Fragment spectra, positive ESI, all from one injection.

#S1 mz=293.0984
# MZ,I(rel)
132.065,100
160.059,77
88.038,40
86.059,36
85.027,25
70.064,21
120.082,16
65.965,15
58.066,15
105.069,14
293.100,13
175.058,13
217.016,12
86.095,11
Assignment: [M+H]+ of C10H16N2O8; best candidate, uncertain: EDTA, O=C(O)CN(CCN(CC(=O)O)CC(=O)O)CC(=O)O.

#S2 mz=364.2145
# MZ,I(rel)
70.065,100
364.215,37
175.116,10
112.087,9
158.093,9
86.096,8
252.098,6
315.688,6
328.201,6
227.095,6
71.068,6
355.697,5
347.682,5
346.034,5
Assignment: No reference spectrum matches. Formula: undetermined. By mass alone: 86.096 C5H12N+, 70.065 C4H8N+. Commonly read as 70.065 (proline immonium), though other structures fit.

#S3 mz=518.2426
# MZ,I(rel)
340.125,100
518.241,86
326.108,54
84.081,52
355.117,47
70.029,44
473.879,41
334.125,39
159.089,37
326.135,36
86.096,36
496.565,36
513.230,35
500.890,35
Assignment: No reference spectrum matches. Formula: undetermined. By mass alone: 86.096 C5H12N+, 84.081 C5H10N+, 70.029 C3H4NO+. Commonly read as 86.096 (leucine or isoleucine immonium), 84.081 (lysine or pipecolate immonium), though other structures fit.

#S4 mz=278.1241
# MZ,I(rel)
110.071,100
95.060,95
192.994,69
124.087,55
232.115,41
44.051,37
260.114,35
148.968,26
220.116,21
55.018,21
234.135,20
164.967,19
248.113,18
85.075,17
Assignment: Tentative composition C12H16N5O3+.
Peaks: 55.018 C3H3O+; 85.075 C4H9N2+; 95.060 C5H7N2+; 110.071 C5H8N3+; 124.087 C6H10N3+; 234.135 C11H16N5O+ (CO2 lost); 248.113 C11H14N5O2+ (CH2O lost); 260.114 C12H14N5O2+ (H2O lost)

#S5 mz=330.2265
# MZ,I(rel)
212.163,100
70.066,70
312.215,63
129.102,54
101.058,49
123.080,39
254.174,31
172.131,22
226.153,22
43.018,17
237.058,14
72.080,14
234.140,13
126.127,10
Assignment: Ion C17H32NO5+, likely [M+H]+ of C17H31NO5; structure open.

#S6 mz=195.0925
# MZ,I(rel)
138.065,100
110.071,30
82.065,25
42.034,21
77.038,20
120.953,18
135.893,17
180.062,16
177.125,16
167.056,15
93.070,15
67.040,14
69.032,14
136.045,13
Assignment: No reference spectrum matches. Formula: undetermined. By mass alone: 93.070 C7H9+, 42.034 C2H4N+.

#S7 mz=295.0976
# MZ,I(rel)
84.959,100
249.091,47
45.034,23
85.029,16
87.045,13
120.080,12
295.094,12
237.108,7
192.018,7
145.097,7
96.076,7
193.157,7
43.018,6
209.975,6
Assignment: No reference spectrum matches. Formula: undetermined. Mass differences fit CH2O2 to 249.091. By mass alone: 145.097 C6H13N2O2+, 85.029 C4H5O2+, 43.018 C2H3O+.

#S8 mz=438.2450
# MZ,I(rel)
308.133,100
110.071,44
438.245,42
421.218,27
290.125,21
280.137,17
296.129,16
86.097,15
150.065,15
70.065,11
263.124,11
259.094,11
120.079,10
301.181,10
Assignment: Tentative composition C19H32N7O5+.
Peaks: 70.065 C4H8N+; 86.097 C5H12N+; 110.071 C5H8N3+; 150.065 C7H8N3O+; 259.094 C13H13N3O3+•; 263.124 C11H15N6O2+; 421.218 C19H29N6O5+ (NH3 lost); 438.245 precursor

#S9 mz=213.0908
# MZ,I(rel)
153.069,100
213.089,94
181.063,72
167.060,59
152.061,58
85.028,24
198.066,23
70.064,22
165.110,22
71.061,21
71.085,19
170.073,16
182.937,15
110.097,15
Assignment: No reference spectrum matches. Formula: undetermined. Mass differences fit C2H4O2 to 153.069. By mass alone: 71.085 C5H11+, 70.064 C4H8N+. Commonly read as 70.064 (proline immonium), though other structures fit.

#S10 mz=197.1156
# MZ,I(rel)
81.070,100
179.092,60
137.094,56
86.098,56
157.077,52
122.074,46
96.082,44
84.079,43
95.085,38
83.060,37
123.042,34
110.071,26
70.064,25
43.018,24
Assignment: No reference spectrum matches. Formula: undetermined. Mass differences fit C2H4O2 to 137.094. By mass alone: 110.071 C5H8N3+, 95.085 C7H11+, 81.070 C6H9+, 43.018 C2H3O+. Commonly read as 110.071 (histidine immonium), though other structures fit.

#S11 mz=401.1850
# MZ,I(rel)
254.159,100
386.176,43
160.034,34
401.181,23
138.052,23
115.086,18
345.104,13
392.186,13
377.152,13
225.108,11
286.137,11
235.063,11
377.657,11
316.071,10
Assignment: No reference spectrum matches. Formula: undetermined. By mass alone: 115.086 C5H11N2O+.

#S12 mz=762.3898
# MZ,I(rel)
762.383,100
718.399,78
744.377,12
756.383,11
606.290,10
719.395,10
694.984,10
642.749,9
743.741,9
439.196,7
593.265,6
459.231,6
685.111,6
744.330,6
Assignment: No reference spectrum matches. Formula: undetermined. Mass differences fit H2O to 744.377, CO2 to 718.399.

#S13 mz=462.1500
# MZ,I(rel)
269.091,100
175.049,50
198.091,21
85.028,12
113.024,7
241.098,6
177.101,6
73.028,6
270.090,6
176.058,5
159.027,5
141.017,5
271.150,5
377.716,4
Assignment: Tentatively O=C1NC(=O)C(c2ccccc2)(c2ccc(OC3OC(C(=O)O)C(O)C(O)C3O)cc2)N1 or a related isomer (C21H20N2O9, [M+NH4]+).
Peaks: 73.028 C3H5O2+; 85.028 C4H5O2+; 113.024 C5H5O3+; 175.049 C9H7N2O2+; 177.101 C10H13N2O+; 198.091 C13H12NO+; 269.091 C15H13N2O3+; 270.090 C19H12NO+
Possible structures for C21H20N2O9 [M+NH4]+ (probability): O=C1NC(=O)C(c2ccccc2)(c2ccc(OC3OC(C(=O)O)C(O)C(O)C3O)cc2)N1, p=70%; something else, p=30%

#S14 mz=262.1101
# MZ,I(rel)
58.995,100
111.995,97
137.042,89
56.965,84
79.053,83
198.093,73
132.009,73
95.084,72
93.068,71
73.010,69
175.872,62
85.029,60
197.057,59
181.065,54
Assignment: Tentative composition C11H20NO4S+. Much of the strong signal is not assigned to this ion.

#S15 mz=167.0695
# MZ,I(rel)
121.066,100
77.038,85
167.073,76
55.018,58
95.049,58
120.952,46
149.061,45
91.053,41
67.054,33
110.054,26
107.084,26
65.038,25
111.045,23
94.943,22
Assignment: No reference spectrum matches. Formula: undetermined. By mass alone: 95.049 C6H7O+, 77.038 C6H5+, 67.054 C5H7+, 65.038 C5H5+, 55.018 C3H3O+.

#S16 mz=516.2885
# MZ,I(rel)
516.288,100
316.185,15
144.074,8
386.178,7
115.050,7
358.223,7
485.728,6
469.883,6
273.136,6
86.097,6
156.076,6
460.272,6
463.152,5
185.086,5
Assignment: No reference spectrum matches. Formula: undetermined. By mass alone: 115.050 C4H7N2O2+.

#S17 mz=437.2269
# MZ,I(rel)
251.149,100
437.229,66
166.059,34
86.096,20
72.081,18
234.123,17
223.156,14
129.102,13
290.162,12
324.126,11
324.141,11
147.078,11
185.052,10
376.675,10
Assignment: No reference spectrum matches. Formula: undetermined. By mass alone: 129.102 C6H13N2O+, 86.096 C5H12N+, 72.081 C4H10N+. Commonly read as 86.096 (leucine or isoleucine immonium), though other structures fit.

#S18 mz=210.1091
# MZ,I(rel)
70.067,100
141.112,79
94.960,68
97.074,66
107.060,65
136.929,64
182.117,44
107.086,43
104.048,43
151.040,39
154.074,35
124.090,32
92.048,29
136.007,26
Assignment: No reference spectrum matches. Formula: undetermined.

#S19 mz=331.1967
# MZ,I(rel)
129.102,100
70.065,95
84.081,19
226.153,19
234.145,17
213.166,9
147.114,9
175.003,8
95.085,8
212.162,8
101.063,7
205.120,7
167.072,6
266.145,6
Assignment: Ion C14H27N4O5+, likely [M+H]+ of C14H26N4O5; structure open. This scan alone may not settle the call.
Peaks: 70.065 C4H8N+; 84.081 C5H10N+; 95.085 C7H11+; 129.102 C6H13N2O+; 234.145 C9H20N3O4+ (C5H7NO lost)
Possible structures for C14H26N4O5 [M+H]+ (probability): Pro-Lys-Ser, NCCCCC(NC(=O)C1CCCN1)C(=O)NC(CO)C(=O)O, p=23%; prolylseryllysine, NCCCCC(NC(=O)C(CO)NC(=O)C1CCCN1)C(=O)O, p=8%; Lys-Pro-Ser, NCCCCC(N)C(=O)N1CCCC1C(=O)NC(CO)C(=O)O, p=6%; something else, p=63%

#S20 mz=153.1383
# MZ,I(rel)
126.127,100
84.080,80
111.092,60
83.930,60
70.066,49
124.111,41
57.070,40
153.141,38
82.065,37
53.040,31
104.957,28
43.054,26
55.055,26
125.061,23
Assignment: Tentative composition C9H17N2+.
Peaks: 43.054 C3H7+; 55.055 C4H7+ (C5H10N2 lost); 57.070 C4H9+ (C5H8N2 lost); 70.066 C4H8N+ (C5H9N lost); 82.065 C5H8N+ (C4H9N lost); 84.080 C5H10N+ (C4H7N lost); 111.092 C6H11N2+ (C3H6 lost); 126.127 C8H16N+ (HCN lost)

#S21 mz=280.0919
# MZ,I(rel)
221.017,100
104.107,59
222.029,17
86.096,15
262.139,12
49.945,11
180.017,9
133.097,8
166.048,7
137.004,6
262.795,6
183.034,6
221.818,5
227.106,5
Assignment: [M+Na]+ of C8H20NO6P; best candidate, uncertain: Glycero-3-phosphocholine, C[N+](C)(C)CCOP(=O)([O-])OCC(O)CO.

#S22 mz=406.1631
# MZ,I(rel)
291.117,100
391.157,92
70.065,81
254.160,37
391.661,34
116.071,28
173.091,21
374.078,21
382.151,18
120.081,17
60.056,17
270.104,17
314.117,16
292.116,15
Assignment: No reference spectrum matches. Formula: undetermined. By mass alone: 120.081 C8H10N+, 116.071 C5H10NO2+, 70.065 C4H8N+. Commonly read as 120.081 (phenylalanine immonium), 70.065 (proline immonium), though other structures fit.

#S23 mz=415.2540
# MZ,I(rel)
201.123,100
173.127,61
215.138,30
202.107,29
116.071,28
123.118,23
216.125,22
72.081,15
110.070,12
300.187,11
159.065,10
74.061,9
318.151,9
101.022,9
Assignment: Tentative composition C19H35N4O6+.
Peaks: 72.081 C4H10N+; 74.061 C3H8NO+; 101.022 C4H5O3+; 110.070 C5H8N3+; 173.127 C8H17N2O2+; 201.123 C9H17N2O3+; 202.107 C9H16NO4+; 215.138 C10H19N2O3+; 216.125 C13H16N2O+•

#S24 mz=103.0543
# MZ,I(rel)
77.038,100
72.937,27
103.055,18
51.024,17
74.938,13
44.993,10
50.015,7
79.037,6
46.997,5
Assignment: Tentative composition C8H7+.
Peaks: 51.024 C4H3+ (C4H4 lost); 77.038 C6H5+ (C2H2 lost); 103.055 precursor

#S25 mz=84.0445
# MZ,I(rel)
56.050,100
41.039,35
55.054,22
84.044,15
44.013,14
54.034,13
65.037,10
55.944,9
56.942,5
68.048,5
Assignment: Tentative composition C4H6NO+. The call may need more than this one scan.

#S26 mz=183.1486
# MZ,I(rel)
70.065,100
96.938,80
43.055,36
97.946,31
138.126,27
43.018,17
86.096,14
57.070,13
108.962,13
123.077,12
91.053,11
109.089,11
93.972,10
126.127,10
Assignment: Ion C10H19N2O+, likely [M+H]+ of C10H18N2O; structure open.
Peaks: 43.018 C2H3O+; 43.055 C3H7+; 57.070 C4H9+; 70.065 C4H8N+; 86.096 C5H12N+ (C5H7NO lost); 126.127 C8H16N+ (C2H3NO lost)

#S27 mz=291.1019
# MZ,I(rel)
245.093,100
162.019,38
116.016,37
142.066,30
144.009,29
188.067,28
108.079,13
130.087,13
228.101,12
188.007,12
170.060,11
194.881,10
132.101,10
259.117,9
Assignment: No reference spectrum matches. Formula: undetermined. By mass alone: 132.101 C6H14NO2+.

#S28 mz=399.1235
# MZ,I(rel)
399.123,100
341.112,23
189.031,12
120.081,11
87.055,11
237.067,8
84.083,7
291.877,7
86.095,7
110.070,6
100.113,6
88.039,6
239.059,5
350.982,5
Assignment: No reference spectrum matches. Formula: undetermined. By mass alone: 120.081 C8H10N+, 88.039 C3H6NO2+, 87.055 C3H7N2O+. Commonly read as 120.081 (phenylalanine immonium), though other structures fit.

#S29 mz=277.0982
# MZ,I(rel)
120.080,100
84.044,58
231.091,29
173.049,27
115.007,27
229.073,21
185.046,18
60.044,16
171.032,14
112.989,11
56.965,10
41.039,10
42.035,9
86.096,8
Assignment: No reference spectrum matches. Formula: undetermined. By mass alone: 120.080 C8H10N+, 86.096 C5H12N+, 84.044 C4H6NO+, 60.044 C2H6NO+, 41.039 C3H5+. Commonly read as 120.080 (phenylalanine immonium), 84.044 (glutamate or glutamine fragment), though other structures fit.

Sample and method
Species: Homo sapiens
Mass spectrometer: 6545 Q-TOF LC/MS
Data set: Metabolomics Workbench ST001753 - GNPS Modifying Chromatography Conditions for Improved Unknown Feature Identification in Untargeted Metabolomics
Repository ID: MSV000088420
